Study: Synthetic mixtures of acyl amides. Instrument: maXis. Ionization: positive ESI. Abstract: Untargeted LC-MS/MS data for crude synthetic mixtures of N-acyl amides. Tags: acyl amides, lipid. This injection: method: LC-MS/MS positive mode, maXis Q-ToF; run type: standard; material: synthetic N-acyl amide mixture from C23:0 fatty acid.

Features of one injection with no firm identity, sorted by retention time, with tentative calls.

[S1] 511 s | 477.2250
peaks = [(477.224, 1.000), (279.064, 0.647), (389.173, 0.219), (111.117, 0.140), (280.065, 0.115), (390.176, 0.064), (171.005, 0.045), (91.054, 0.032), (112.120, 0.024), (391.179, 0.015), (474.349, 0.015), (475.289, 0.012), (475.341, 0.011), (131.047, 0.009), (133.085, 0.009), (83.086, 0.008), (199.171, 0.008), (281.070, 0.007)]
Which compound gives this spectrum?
[M+Na]+ of C27H34O6; a weak lead is CC(C)C(=O)OCC(C)(C)C(OC(=O)c1ccccc1C(=O)OCc1ccccc1)C(C)C or something close to it. Likely class: Benzene and substituted derivatives. Estimated probability 0.56.
Possible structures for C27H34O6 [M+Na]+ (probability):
  0.56 CC(C)C(=O)OCC(C)(C)C(OC(=O)c1ccccc1C(=O)OCc1ccccc1)C(C)C
  0.08 CCCC(=O)OCC(C)(C)C(OC(=O)c1ccccc1C(=O)OCc1ccccc1)C(C)C
  0.03 CC(C)C(=O)OC(C(C)C)C(C)(C)COC(=O)c1ccccc1C(=O)OCc1ccccc1 (in silico)
  0.33 something else
Peaks:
  477.224 C27H34NaO6+ (precursor)
  279.064 C17H11O4+
  111.117 C8H15+
  91.054 C7H7+

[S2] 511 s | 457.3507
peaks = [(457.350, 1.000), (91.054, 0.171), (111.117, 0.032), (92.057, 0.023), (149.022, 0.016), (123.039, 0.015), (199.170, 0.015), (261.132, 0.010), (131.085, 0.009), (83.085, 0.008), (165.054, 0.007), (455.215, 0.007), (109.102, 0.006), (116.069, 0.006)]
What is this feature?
Fragments with one fitting formula: 131.085 C10H11+, 111.117 C8H15+, 91.054 C7H7+.

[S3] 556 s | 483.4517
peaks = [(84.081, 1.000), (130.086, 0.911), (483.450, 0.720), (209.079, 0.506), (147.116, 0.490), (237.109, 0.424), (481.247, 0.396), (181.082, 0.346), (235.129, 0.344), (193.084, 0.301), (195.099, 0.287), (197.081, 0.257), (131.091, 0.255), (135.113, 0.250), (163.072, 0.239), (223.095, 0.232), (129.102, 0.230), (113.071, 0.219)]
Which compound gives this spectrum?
Ion C29H59N2O3+, likely [M+H]+ of C29H58N2O3; structure open.

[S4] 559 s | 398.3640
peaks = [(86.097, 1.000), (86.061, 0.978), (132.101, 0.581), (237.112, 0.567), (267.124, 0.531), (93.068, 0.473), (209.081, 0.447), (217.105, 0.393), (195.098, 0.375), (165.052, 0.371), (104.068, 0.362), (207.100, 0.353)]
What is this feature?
Composition C24H48NO3+; not identified further. A better scan would help confirm this.

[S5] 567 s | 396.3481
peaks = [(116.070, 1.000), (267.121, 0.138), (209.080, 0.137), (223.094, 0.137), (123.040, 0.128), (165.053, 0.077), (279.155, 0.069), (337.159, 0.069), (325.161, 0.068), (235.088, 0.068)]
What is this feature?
Ion C24H46NO3+, likely [M+H]+ of C24H45NO3; structure open. Likely class: Carboxylic acids and derivatives. A better scan would help confirm this. Estimated probability 0.82.
Peaks:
  116.070 C5H10NO2+

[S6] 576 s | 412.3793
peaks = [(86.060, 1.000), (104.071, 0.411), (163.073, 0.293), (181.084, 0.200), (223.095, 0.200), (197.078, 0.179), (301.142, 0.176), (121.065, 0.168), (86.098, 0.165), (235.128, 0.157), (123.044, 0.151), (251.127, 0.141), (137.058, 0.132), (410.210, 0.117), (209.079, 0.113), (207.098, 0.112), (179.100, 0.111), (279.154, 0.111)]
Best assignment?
[M+H]+ of C25H49NO3; a weak lead is Tricosanoylglycine, CCCCCCCCCCCCCCCCCCCCCCC(=O)NCC(=O)O or something close to it.

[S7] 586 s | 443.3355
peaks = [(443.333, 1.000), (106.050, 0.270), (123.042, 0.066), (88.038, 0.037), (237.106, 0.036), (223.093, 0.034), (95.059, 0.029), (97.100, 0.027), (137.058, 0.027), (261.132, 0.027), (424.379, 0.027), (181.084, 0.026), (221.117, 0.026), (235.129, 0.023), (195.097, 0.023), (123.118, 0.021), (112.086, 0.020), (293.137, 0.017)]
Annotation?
Fragments with one fitting formula: 106.050 C3H8NO3+, 97.100 C7H13+, 88.038 C3H6NO2+.

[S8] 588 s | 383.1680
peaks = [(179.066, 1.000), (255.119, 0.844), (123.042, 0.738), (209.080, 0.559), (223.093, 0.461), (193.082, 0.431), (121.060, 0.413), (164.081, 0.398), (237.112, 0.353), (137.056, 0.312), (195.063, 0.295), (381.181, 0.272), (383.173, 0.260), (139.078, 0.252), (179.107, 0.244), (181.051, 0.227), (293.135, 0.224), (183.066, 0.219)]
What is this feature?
No annotation.

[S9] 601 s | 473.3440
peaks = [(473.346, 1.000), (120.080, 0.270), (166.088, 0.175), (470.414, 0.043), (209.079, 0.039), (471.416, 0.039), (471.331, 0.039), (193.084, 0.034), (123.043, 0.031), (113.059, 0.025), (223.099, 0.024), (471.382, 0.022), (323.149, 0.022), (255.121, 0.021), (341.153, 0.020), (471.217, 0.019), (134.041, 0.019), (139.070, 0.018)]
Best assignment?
Fragments with one fitting formula: 120.080 C8H10N+, 113.059 C6H9O2+.

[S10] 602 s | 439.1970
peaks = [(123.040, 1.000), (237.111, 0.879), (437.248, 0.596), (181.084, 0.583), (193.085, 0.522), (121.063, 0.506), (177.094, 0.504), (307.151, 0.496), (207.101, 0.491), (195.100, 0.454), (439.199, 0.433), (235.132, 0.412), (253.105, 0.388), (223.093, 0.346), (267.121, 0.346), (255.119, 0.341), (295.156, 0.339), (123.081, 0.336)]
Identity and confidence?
No confident match or formula.

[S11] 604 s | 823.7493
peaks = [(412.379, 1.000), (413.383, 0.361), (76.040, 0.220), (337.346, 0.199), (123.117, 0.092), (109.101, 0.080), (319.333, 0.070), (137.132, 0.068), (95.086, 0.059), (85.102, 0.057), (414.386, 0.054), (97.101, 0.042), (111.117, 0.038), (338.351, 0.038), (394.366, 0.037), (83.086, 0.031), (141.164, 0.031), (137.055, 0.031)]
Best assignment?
Ion formula probably C50H99N2O6+. Another ion of the same compound would help confirm this. Estimated probability 0.53.
Peaks:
  412.379 C28H48N2+•
  337.346 C23H45O+
  137.132 C10H17+
  123.117 C9H15+
  109.101 C8H13+
  97.101 C7H13+
  95.086 C7H11+
  85.102 C6H13+
  76.040 C2H6NO2+

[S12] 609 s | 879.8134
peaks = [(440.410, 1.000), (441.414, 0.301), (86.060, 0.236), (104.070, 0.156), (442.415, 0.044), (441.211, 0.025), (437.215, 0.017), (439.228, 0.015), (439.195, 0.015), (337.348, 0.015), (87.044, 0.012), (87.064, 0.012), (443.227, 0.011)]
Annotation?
Ion formula probably C54H107N2O6+. A better scan would help confirm this. Estimated probability 0.86.
Peaks:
  440.410 C27H54NO3+
  104.070 C4H10NO2+
  86.060 C4H8NO+

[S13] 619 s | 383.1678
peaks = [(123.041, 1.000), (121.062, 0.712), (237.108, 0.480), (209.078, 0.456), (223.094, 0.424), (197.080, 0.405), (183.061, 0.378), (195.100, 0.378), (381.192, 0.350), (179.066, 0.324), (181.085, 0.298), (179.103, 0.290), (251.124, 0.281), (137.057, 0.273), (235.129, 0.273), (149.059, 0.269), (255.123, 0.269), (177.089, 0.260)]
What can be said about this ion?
Ion C17H28NaO8+, likely [M+Na]+ of C17H28O8; structure open. Estimated probability 0.85.
Peaks:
  255.123 C13H19O5+
  237.108 C11H18NaO4+
  223.094 C10H16NaO4+
  197.080 C10H13O4+
  195.100 C11H15O3+
  183.061 C7H12NaO4+
  181.085 C10H13O3+
  179.103 C9H16NaO2+
  177.089 C9H14NaO2+
  149.059 C9H9O2+
  137.057 C6H10NaO2+
  121.062 C6H10NaO+

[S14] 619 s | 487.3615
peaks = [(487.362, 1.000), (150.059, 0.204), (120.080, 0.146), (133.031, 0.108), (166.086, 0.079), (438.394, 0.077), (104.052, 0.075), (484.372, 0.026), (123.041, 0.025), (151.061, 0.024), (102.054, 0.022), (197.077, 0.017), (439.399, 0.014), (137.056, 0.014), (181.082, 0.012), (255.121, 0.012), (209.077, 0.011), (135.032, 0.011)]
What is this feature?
Fragments with one fitting formula: 120.080 C8H10N+, 102.054 C4H8NO2+.

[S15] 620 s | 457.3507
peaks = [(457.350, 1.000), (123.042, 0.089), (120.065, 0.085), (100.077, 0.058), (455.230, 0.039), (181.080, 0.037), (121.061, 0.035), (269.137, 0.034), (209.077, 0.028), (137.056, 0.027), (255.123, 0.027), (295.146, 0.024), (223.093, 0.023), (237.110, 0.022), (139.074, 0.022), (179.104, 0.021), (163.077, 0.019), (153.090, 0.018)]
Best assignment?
Fragments with one fitting formula: 120.065 C4H10NO3+.

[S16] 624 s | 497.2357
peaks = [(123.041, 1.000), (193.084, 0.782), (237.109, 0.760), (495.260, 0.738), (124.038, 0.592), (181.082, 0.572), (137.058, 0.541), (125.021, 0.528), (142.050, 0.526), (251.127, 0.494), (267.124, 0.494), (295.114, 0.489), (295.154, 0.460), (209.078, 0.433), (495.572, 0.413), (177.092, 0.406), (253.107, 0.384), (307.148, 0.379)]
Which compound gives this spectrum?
Ion C23H38NaO10+, likely [M+Na]+ of C23H38O10; structure open. A better scan would help confirm this. Estimated probability 0.85.
Peaks:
  295.154 C16H23O5+
  295.114 C13H20NaO6+
  253.107 C13H17O5+
  251.127 C14H19O4+
  237.109 C11H18NaO4+
  181.082 C8H14NaO3+
  137.058 C6H10NaO2+
  125.021 C4H6NaO3+

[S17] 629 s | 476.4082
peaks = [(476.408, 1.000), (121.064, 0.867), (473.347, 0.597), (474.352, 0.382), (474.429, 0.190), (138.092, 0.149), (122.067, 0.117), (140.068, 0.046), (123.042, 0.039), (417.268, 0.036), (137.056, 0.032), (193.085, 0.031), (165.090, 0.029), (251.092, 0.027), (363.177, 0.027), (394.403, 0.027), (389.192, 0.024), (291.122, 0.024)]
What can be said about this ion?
Composition C28H55NNaO3+; not identified further. Another ion of the same compound would help confirm this.

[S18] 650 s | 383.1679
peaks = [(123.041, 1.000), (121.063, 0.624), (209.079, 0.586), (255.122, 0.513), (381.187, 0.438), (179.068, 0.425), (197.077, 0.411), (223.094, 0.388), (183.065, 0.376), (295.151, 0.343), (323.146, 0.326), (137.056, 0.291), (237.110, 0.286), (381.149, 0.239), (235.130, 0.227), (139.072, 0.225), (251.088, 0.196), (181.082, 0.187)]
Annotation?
Ion formula probably C17H28NaO8+. Estimated probability 0.69.
Peaks:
  323.146 C15H24NaO6+ (loss of C2H4O2)
  295.151 C14H24NaO5+ (loss of C3H4O3)
  255.122 C13H19O5+
  251.088 C11H16NaO5+
  235.130 C12H20NaO3+
  223.094 C10H16NaO4+
  183.065 C9H11O4+
  181.082 C8H14NaO3+
  179.068 C8H12NaO3+
  139.072 C6H12NaO2+
  137.056 C6H10NaO2+
  121.063 C6H10NaO+

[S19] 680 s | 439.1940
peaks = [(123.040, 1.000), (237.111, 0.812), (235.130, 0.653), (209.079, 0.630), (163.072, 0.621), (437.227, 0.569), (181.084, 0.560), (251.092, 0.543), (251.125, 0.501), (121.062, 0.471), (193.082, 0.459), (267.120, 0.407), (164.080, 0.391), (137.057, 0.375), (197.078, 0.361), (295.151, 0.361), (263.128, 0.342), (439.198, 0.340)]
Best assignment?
Ion formula probably C20H32NaO9+. Estimated probability 0.54.
Peaks:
  295.151 C14H24NaO5+
  267.120 C12H20NaO5+
  263.128 C15H19O4+
  251.125 C12H20NaO4+
  237.111 C13H17O4+
  235.130 C12H20NaO3+
  197.078 C8H14NaO4+
  181.084 C8H14NaO3+
  163.072 C8H12NaO2+
  137.057 C6H10NaO2+
  121.062 C6H10NaO+

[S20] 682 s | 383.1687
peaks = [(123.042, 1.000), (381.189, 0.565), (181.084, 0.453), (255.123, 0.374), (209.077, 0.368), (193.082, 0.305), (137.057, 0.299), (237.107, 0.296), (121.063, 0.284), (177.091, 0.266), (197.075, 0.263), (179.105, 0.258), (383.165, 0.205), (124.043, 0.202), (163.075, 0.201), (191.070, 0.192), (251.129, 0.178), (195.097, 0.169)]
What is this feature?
Ion formula probably C17H28NaO8+. Estimated probability 0.65.
Peaks:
  383.165 C17H28NaO8+ (precursor)
  255.123 C13H19O5+
  191.070 C11H11O3+
  177.091 C11H13O2+
  163.075 C10H11O2+
  137.057 C6H10NaO2+
  121.063 C6H10NaO+

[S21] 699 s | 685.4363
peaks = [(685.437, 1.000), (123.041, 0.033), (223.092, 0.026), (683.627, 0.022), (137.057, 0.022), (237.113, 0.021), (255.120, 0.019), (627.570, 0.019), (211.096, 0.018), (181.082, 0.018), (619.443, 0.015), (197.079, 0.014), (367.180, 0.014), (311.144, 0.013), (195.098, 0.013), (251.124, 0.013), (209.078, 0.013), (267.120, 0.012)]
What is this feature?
Composition C42H63NaO4P+; not identified further. Another ion of the same compound would help confirm this.

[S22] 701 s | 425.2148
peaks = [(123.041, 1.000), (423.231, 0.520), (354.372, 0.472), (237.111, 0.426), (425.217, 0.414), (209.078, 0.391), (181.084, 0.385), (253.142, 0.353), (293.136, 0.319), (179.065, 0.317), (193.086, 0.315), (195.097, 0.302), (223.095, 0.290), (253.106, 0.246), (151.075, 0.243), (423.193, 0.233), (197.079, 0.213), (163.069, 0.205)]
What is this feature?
Ion C20H34NaO8+, likely [M+Na]+ of C20H34O8; structure open. A better scan would help confirm this. Estimated probability 0.84.
Peaks:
  425.217 C20H34NaO8+ (precursor)
  293.136 C14H22NaO5+
  253.106 C13H17O5+
  237.111 C13H17O4+
  223.095 C12H15O4+
  193.086 C11H13O3+
  181.084 C8H14NaO3+
  151.075 C9H11O2+

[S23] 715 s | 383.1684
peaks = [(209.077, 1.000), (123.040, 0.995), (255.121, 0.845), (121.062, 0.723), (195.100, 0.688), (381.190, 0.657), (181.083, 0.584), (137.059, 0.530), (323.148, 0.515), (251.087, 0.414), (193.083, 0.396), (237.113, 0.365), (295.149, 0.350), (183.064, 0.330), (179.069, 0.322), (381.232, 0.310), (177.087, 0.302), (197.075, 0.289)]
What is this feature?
Ion C17H28NaO8+, likely [M+Na]+ of C17H28O8; structure open. Estimated probability 0.86.
Peaks:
  323.148 C17H23O6+ (loss of H5NaO2)
  255.121 C11H20NaO5+
  195.100 C9H16NaO3+
  193.083 C9H14NaO3+
  183.064 C9H11O4+
  181.083 C8H14NaO3+
  177.087 C9H14NaO2+
  137.059 C8H9O2+
  121.062 C6H10NaO+

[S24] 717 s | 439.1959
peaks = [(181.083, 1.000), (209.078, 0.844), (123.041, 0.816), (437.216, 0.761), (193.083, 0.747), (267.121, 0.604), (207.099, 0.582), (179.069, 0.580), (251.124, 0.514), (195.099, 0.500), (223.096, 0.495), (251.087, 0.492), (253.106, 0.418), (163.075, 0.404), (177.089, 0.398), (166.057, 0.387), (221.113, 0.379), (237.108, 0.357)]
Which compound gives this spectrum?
Unknown.

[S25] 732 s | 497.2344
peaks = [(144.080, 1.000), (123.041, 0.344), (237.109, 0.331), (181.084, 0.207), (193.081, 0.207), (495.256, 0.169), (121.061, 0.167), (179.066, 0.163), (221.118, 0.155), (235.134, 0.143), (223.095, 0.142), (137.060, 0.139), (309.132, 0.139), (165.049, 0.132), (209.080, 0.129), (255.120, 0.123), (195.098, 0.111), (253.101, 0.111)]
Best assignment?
Ion formula probably C23H38NaO10+. A better scan would help confirm this.
